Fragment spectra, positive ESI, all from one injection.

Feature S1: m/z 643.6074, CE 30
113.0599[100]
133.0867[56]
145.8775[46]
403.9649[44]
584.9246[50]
Tentative composition C39H80NO5+. What was isolated is the M+1 isotope of that ion. Elutes at 14.3 min.

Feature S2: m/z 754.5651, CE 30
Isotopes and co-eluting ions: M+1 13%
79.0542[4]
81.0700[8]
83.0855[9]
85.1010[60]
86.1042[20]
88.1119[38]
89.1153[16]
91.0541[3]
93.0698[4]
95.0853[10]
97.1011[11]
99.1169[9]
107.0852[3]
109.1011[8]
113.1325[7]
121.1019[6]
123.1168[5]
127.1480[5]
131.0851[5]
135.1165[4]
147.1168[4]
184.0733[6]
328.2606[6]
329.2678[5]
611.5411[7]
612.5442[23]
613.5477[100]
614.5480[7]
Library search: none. No confident formula. Low-mass fragments fit 127.1480 C9H19+, 123.1168 C9H15+, 113.1325 C8H17+, 109.1011 C8H13+, 99.1169 C7H15+, 97.1011 C7H13+, 95.0853 C7H11+, 88.1119 C5H14N+, 85.1010 C6H13+, 83.0855 C6H11+, 81.0700 C6H9+. Elutes at 14.2 min.

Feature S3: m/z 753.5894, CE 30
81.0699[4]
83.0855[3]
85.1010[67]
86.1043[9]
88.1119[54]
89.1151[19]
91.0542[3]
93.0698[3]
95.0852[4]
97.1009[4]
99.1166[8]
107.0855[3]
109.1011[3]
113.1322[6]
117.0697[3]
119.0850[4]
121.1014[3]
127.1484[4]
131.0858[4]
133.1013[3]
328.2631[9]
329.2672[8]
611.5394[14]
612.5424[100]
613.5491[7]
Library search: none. Tentative formulas, best first: C43H82N2O6P+, score 0.44. Low-mass fragments fit 113.1322 C8H17+, 99.1166 C7H15+, 88.1119 C5H14N+, 85.1010 C6H13+. Elutes at 14.3 min.

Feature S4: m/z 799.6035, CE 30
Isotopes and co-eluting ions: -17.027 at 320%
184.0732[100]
The ion is C45H85NO8P+. Class: Glycerophospholipids. What was isolated is the M+1 isotope of that ion. (p = 0.95). Elutes at 14.2 min.

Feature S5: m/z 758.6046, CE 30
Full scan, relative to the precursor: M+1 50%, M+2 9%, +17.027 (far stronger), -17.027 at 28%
184.0730[100] C5H15NO4P+
250.2530[8] C17H32N+
Tentative composition C43H85NO7P+. Class: Glycerophospholipids. (p = 0.87). Elutes at 14.2 min.

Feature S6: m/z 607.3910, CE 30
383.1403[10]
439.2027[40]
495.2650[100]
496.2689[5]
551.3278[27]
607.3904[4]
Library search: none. No confident formula. The spectrum may be mixed. Elutes at 14.2 min.

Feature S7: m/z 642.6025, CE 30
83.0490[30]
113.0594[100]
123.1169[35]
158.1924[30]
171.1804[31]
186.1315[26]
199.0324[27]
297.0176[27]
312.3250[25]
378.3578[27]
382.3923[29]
The ion is C39H80NO5+. Elutes at 14.2 min.

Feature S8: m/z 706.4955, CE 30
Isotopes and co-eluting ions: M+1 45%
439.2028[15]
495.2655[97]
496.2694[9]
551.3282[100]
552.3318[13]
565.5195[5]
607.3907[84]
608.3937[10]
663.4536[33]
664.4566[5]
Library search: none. Tentative formulas, best first: C44H69NO4P+, score 0.47. Elutes at 14.2 min.

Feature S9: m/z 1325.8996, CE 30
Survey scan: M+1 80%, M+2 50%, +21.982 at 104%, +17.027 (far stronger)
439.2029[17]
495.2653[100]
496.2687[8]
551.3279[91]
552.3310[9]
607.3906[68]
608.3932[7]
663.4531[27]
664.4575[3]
Tentative composition C84H127O8P2+. Another ion of the same compound would help confirm this. Much of the strong signal is not assigned to this ion. Elutes at 14.2 min.

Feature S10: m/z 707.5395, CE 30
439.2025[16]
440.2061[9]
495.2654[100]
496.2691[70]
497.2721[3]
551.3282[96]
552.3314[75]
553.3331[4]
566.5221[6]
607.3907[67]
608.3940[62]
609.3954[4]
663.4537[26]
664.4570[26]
Tentative composition C38H77NO8P+. What was isolated is the M+1 isotope of that ion. The spectrum may be mixed. Elutes at 14.2 min.

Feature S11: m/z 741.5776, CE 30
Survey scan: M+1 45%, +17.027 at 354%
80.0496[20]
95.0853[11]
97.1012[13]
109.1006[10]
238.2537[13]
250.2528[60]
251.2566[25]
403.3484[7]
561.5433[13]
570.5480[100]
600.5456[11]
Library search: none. No confident formula. Low-mass fragments fit 109.1006 C8H13+, 97.1012 C7H13+, 95.0853 C7H11+, 80.0496 C5H6N+. Elutes at 14.3 min.

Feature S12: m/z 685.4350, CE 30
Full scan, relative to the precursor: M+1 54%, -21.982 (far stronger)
79.0539[1] C6H7+
81.0695[1] C6H9+
93.0694[1] C7H9+
95.0853[1] C7H11+
105.0690[1] C8H9+
109.1009[1] C8H13+
119.0851[1] C9H11+
121.1008[1] C9H13+
131.0853[1] C10H11+
135.1167[1] C10H15+
175.1479[1] C13H19+
287.2363[1] C20H31O+
361.2731[2]
362.2753[1]
363.2883[2]
364.2930[1]
685.4350[100] precursor
The ion is C42H63NaO4P+. Another ion of the same compound would help confirm this. (p = 0.97). Elutes at 14.2 min.

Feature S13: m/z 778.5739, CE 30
116.1431[18] C7H18N+
184.0731[100] C5H15NO4P+
185.0766[19]
186.0774[9]
Likely formula C45H80NO7P ([M+H]+, ion C45H81NO7P+). (p = 0.89) The spectrum may be mixed. Elutes at 14.2 min.

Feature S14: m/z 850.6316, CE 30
129.5417[7]
142.0877[5]
155.5764[4]
163.7916[4]
164.2581[4]
184.0730[100] C5H15NO4P+
185.0766[8]
Likely formula C49H88NO8P ([M+H]+, ion C49H89NO8P+). Class: Glycerophospholipids. (p = 0.92). Elutes at 14.2 min.

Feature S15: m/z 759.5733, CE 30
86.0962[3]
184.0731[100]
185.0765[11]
Probably PC 34:2, C42H80NO8P, as [M+H]+. What was isolated is the M+1 isotope of that ion. (p = 0.88) The spectrum may be mixed. Elutes at 14.2 min.

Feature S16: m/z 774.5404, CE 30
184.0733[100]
Tentative composition C43H78NNaO7P+. Another ion of the same compound would help confirm this. (p = 0.80) The spectrum may be mixed. Elutes at 14.3 min.

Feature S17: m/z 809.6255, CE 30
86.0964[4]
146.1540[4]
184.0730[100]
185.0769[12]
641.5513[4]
Tentative composition C47H87NO7P+. Elutes at 14.3 min.

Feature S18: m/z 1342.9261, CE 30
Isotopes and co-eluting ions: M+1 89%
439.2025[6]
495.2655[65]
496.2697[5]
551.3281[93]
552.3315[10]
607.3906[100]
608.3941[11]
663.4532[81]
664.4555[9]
Tentative composition C84H130NO8P2+. Another ion of the same compound would help confirm this. Much of the strong signal is not assigned to this ion. Elutes at 14.3 min.

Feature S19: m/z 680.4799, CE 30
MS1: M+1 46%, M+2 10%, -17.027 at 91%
439.2048[10]
495.2658[83] C30H40O4P+
496.2701[3]
551.3284[100] C34H48O4P+
552.3318[5]
607.3906[78] C38H56O4P+ (C4H11N lost)
608.3967[6]
663.4538[30] C42H64O4P+ (NH3 lost)
664.4576[4]
Likely Tris(2,4-di-tert-butylphenyl)phosphate, CC(C)(C)c1ccc(OP(=O)(Oc2ccc(C(C)(C)C)cc2C(C)(C)C)Oc2ccc(C(C)(C)C)cc2C(C)(C)C)c(C(C)(C)C)c1 (C42H63O4P, [M+NH4]+). Class: Organic phosphoric acids and derivatives. (p = 0.70). Elutes at 14.2 min.
Possible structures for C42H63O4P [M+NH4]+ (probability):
- Tris(2,4-di-tert-butylphenyl)phosphate, CC(C)(C)c1ccc(OP(=O)(Oc2ccc(C(C)(C)C)cc2C(C)(C)C)Oc2ccc(C(C)(C)C)cc2C(C)(C)C)c(C(C)(C)C)c1, p=0.70
- tris(3,5-ditert-butylphenyl) phosphate, CC(C)(C)c1cc(OP(=O)(Oc2cc(C(C)(C)C)cc(C(C)(C)C)c2)Oc2cc(C(C)(C)C)cc(C(C)(C)C)c2)cc(C(C)(C)C)c1, p=0.04
- not listed, p=0.26

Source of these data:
Species: Caenorhabditis elegans
MS platform: Thermo Orbitrap ID-X Tribrid
Genotype: wild type
Time: day 1 adult
Medium: NGM plates with OP50, 51 mM NaCl
Material: whole worms (day 1 adults)
Method: positive mode lipidomics, C18
Run details: sample source: C.Elegans tissue
Project: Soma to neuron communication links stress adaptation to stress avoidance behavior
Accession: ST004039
